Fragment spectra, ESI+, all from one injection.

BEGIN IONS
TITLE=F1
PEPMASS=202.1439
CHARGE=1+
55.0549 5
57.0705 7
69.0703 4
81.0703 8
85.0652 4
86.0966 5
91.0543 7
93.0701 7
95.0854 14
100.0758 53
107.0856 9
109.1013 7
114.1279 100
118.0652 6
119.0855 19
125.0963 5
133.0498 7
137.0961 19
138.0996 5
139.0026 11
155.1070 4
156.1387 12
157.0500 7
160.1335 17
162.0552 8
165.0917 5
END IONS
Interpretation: Tentatively N-Acetylaminooctanoic acid, CCCCCCC(NC(C)=O)C(=O)O or a related isomer (C10H19NO3, [M+H]+). Class: Carboxylic acids and derivatives. It comes off at 4.7 min.
Ranked candidates for C10H19NO3 [M+H]+: N-Acetylaminooctanoic acid, CCCCCCC(NC(C)=O)C(=O)O, p=27%; not listed, p=73%
Fragment ions: 160.1335 = C8H18NO2+ (loss of C2H2O); 156.1387 = C9H18NO+ (loss of CH2O2); 155.1070 = C9H15O2+ (loss of CH5NO); 137.0961 = C9H13O+ (loss of CH7NO2); 125.0963 = C8H13O+ (loss of C2H7NO2); 119.0855 = C9H11+ (loss of CH9NO3); 118.0652 = C8H8N+ (loss of C2H12O3); 114.1279 = C7H16N+ (loss of C3H4O3); 109.1013 = C8H13+ (loss of C2H7NO3); 107.0856 = C8H11+ (loss of C2H9NO3); 100.0758 = C5H10NO+ (loss of C5H10O2); 95.0854 = C7H11+ (loss of C3H9NO3); 93.0701 = C7H9+ (loss of C3H11NO3); 91.0543 = C7H7+ (loss of C3H13NO3); 86.0966 = C5H12N+ (loss of C5H8O3); 81.0703 = C6H9+ (loss of C4H11NO3); 69.0703 = C5H9+ (loss of C5H11NO3); 57.0705 = C4H9+ (loss of C6H11NO3); 55.0549 = C4H7+ (loss of C6H13NO3)

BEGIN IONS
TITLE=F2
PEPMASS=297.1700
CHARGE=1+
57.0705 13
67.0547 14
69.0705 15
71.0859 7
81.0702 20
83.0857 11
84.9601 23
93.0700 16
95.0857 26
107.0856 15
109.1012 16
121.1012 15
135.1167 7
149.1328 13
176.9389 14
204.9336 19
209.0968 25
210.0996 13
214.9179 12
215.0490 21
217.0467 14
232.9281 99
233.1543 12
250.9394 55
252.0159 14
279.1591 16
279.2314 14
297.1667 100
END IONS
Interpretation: Losses from the precursor: H2O to 279.1591, CH2O2 + H2O to 233.1543. By mass alone: 149.1328 C11H17+, 135.1167 C10H15+, 121.1012 C9H13+, 109.1012 C8H13+, 107.0856 C8H11+, 95.0857 C7H11+, 93.0700 C7H9+, 83.0857 C6H11+, 81.0702 C6H9+, 71.0859 C5H11+, 69.0705 C5H9+, 67.0547 C5H7+, 57.0705 C4H9+. It comes off at 4.6 min.

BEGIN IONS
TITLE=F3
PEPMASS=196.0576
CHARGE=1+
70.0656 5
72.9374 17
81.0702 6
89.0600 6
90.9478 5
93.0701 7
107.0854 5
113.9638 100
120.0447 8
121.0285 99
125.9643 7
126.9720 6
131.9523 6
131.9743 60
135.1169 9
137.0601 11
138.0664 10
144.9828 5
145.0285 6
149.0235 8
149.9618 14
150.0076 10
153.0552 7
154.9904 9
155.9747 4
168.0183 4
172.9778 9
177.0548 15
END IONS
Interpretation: By mass alone: 138.0664 C6H8N3O+, 89.0600 C4H9O2+. It comes off at 5.2 min.

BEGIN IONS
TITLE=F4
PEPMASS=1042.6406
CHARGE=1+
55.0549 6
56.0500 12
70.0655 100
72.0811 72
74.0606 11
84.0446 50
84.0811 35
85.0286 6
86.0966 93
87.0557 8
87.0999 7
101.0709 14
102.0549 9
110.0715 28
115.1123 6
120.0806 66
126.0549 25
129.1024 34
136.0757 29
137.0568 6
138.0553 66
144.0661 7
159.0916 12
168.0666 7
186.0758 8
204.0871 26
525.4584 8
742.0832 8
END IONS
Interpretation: By mass alone: 159.0916 C10H11N2+, 144.0661 C6H10NO3+, 138.0553 C7H8NO2+, 129.1024 C6H13N2O+, 120.0806 C8H10N+, 115.1123 C7H15O+, 102.0549 C4H8NO2+, 101.0709 C4H9N2O+, 87.0557 C3H7N2O+, 86.0966 C5H12N+, 85.0286 C4H5O2+, 84.0811 C5H10N+, 84.0446 C4H6NO+, 74.0606 C3H8NO+, 72.0811 C4H10N+, 70.0655 C4H8N+, 56.0500 C3H6N+, 55.0549 C4H7+. It comes off at 4.8 min.

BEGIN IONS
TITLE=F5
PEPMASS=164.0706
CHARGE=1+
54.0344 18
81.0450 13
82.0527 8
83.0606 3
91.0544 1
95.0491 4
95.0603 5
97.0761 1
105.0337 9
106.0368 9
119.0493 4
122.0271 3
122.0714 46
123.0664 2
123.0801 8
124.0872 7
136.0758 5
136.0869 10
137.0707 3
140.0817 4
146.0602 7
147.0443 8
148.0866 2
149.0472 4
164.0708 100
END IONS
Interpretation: Ion formula probably C9H10NO2+. It comes off at 7.1 min.

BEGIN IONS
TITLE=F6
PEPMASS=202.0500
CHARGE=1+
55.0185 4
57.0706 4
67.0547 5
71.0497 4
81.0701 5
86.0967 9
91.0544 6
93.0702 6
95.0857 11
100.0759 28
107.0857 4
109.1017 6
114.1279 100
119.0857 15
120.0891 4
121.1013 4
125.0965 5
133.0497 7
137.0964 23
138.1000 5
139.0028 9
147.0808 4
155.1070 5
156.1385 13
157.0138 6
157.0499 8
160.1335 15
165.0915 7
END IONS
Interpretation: By mass alone: 91.0544 C7H7+. It comes off at 8.6 min.

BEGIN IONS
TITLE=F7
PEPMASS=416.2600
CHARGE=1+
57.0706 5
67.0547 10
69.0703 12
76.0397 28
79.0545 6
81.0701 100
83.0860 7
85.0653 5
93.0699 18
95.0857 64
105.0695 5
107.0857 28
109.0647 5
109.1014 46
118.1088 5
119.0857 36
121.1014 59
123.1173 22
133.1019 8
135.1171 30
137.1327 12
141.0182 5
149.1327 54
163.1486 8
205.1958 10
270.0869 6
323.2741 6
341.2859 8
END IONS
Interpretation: Candidate ion formulas, none certain: C25H38NO2S+, score 0.39; C28H34NO2+, score 0.17. By mass alone: 163.1486 C12H19+, 149.1327 C11H17+, 137.1327 C10H17+, 135.1171 C10H15+, 133.1019 C10H13+, 123.1173 C9H15+, 121.1014 C9H13+, 119.0857 C9H11+, 109.1014 C8H13+, 107.0857 C8H11+, 105.0695 C8H9+, 95.0857 C7H11+, 93.0699 C7H9+, 85.0653 C5H9O+, 83.0860 C6H11+, 81.0701 C6H9+, 79.0545 C6H7+, 76.0397 C2H6NO2+, 69.0703 C5H9+, 67.0547 C5H7+. It comes off at 4.7 min.

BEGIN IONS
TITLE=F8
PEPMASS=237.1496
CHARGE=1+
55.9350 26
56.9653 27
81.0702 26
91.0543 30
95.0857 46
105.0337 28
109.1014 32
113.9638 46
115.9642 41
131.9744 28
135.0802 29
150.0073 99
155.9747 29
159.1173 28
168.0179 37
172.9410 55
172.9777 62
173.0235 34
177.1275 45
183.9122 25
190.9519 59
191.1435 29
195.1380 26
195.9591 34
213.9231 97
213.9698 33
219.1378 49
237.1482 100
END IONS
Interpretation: Ion formula probably C14H21O3+. Some main peaks are unassigned, so the spectrum may be mixed. It comes off at 8.1 min.

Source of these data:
Species: Homo sapiens
MS platform: Q Exactive
This injection: clinical group: healthy; method: C18 positive ESI, Q Exactive; material: urine; extract: methanol
Study: Amerindians UrbanizationGradient
Keywords: feces, urine, skin, urban
Accession: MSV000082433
